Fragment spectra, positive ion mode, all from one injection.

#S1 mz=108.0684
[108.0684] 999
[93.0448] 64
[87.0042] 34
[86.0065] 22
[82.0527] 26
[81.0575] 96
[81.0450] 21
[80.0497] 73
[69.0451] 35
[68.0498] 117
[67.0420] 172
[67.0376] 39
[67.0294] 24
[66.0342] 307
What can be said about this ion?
Precursor loses HCN to 81.0575. Low-mass fragments fit 93.0448 C5H5N2+, 81.0450 C4H5N2+, 80.0497 C5H6N+, 69.0451 C3H5N2+, 68.0498 C4H6N+, 67.0294 C3H3N2+, 66.0342 C4H4N+. Retention time: 8.3 min.

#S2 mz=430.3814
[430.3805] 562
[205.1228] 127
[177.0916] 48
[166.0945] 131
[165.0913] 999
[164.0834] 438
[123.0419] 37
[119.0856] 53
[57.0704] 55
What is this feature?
Low-mass fragments fit 165.0913 C10H13O2+, 119.0856 C9H11+, 57.0704 C4H9+. Candidate ion formulas, none certain: C25H53NO2P+ (score 0.09, explains 68%). Retention time: 7.3 min.

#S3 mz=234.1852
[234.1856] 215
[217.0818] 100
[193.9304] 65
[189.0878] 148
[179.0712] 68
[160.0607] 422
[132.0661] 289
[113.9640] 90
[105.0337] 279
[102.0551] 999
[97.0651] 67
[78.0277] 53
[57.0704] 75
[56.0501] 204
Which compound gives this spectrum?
Best ion formula, uncertain: C15H24NO+. This scan alone may not settle the call. Some main peaks are unassigned, so the spectrum may be mixed. Retention time: 5.1 min.

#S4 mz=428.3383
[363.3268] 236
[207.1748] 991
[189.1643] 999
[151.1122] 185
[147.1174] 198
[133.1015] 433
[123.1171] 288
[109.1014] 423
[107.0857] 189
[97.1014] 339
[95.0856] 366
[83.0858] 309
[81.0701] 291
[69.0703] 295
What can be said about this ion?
Best ion formula, uncertain: C24H46NO5+. Another ion of the same compound would help confirm this. Estimated probability 0.55. Retention time: 6.3 min.
Peak formulas, by exact mass: m/z 207.1748 C14H23O+; m/z 189.1643 C14H21+; m/z 151.1122 C10H15O+; m/z 147.1174 C11H15+; m/z 133.1015 C10H13+; m/z 123.1171 C9H15+; m/z 109.1014 C8H13+; m/z 107.0857 C8H11+; m/z 97.1014 C7H13+; m/z 95.0856 C7H11+; m/z 83.0858 C6H11+; m/z 81.0701 C6H9+; m/z 69.0703 C5H9+

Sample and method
Organism: Homo sapiens
Acquired on: Q Exactive
Study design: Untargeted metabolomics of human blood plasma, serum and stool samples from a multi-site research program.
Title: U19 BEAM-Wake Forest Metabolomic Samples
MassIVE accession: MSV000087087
